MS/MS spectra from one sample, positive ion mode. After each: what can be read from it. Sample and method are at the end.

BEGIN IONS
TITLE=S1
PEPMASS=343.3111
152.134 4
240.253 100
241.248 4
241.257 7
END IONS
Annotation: Tentative formulas, best first: C23H39N2+ (32% of fragment height). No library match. Retention time: 622 s. Energy setting: 15.

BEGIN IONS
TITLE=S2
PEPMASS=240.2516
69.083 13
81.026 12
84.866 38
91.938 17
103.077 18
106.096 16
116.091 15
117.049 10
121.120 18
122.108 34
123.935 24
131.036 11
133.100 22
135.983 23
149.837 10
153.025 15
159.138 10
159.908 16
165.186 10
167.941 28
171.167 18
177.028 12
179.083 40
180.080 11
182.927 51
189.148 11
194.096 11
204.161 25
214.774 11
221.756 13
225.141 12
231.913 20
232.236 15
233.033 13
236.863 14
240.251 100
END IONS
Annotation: No confident formula. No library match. Retention time: 619 s. Energy setting: 15.

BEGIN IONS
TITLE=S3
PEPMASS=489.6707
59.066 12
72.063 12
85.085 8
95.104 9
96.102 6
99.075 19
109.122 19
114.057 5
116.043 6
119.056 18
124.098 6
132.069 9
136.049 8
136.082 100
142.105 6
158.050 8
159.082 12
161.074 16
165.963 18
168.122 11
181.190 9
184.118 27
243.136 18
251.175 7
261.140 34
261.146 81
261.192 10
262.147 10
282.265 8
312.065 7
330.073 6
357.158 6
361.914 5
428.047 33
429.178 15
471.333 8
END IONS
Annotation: Likely multiply charged ion. This ion alone may not settle the call. Retention time: 620 s. Energy setting: 15.

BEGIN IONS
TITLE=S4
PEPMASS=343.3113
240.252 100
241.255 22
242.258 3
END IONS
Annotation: Tentative formulas, best first: C23H39N2+ (33% of fragment height). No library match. Retention time: 621 s. Energy setting: 15.

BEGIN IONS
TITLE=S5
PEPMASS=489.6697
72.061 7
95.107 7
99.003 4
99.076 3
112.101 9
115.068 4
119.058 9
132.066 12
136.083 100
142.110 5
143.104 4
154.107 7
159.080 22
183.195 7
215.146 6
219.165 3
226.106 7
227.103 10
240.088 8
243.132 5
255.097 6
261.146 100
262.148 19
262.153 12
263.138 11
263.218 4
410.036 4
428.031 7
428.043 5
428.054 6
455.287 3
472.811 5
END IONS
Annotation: Likely multiply charged ion. This ion alone may not settle the call. Retention time: 618 s. Energy setting: 15.

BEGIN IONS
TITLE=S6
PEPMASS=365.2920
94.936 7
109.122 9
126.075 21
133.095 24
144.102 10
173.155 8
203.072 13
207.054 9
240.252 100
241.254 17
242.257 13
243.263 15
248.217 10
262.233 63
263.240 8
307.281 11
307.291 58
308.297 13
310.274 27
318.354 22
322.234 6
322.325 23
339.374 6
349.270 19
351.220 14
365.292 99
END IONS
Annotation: No confident formula. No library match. Retention time: 622 s. Energy setting: 15.

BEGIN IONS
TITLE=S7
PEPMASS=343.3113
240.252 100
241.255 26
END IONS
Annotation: Tentative formulas, best first: C23H39N2+ (32% of fragment height). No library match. Retention time: 620 s. Energy setting: 15.

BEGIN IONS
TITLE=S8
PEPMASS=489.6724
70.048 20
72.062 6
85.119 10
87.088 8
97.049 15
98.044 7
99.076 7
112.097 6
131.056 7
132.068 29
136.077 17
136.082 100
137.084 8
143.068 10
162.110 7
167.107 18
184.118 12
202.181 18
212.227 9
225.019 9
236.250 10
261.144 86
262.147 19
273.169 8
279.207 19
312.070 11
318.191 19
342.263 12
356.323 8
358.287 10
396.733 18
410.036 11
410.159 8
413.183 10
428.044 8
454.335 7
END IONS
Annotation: Likely multiply charged ion. This ion alone may not settle the call. Retention time: 624 s. Energy setting: 15.

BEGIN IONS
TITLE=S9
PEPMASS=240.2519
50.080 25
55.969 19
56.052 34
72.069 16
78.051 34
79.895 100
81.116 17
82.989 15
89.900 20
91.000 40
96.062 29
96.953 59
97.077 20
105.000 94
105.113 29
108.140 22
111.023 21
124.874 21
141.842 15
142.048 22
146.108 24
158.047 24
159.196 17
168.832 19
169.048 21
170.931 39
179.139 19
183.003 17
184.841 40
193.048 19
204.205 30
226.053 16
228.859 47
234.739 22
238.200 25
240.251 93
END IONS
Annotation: No confident formula. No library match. Retention time: 616 s. Energy setting: 15.

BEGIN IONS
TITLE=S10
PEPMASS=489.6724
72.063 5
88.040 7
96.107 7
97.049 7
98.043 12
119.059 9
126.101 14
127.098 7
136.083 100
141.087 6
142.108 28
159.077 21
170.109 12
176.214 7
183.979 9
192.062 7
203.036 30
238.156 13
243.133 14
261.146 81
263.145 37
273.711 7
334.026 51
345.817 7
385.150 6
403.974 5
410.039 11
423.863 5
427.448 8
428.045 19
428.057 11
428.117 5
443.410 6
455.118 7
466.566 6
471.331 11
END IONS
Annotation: Likely multiply charged ion. This ion alone may not settle the call. Retention time: 623 s. Energy setting: 15.

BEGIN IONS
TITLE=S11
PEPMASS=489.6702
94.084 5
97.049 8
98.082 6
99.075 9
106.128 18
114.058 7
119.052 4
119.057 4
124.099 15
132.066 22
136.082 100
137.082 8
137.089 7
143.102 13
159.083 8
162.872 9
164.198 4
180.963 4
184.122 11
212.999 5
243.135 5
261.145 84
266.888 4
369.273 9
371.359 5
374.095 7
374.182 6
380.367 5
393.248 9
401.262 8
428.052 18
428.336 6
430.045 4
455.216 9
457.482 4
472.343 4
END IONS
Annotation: Likely multiply charged ion. This ion alone may not settle the call. Retention time: 621 s. Energy setting: 15.

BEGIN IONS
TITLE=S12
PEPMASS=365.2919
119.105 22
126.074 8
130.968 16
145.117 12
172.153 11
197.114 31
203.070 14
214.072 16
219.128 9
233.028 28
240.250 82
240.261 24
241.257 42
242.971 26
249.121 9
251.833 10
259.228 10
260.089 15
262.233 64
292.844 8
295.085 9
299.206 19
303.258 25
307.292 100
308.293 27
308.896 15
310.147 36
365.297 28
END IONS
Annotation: No confident formula. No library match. Retention time: 626 s. Energy setting: 15.

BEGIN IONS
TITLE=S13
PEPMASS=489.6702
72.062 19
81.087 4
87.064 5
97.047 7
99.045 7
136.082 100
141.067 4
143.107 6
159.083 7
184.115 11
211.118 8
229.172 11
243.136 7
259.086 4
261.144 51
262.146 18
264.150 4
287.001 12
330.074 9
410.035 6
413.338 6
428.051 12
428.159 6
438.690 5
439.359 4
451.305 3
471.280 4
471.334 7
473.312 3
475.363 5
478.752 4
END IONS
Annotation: Likely multiply charged ion. This ion alone may not settle the call. Retention time: 622 s. Energy setting: 15.

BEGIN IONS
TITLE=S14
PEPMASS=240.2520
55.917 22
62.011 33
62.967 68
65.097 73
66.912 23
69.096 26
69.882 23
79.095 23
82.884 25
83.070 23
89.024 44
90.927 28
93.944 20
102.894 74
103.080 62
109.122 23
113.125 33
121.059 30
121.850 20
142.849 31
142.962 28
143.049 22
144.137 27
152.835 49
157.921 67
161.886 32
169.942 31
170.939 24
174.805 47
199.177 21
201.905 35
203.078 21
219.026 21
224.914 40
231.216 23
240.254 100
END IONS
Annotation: No confident formula. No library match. Retention time: 621 s. Energy setting: 15.

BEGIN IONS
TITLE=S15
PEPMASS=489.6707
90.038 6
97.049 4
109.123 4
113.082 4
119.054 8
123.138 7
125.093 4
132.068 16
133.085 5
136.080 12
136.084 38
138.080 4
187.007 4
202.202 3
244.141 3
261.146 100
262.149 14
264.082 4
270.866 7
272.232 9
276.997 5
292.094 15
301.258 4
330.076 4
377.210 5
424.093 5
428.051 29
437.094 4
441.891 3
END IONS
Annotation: Likely multiply charged ion. This ion alone may not settle the call. Retention time: 619 s. Energy setting: 15.

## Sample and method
Instrument: Waters SYNAPT G2-S
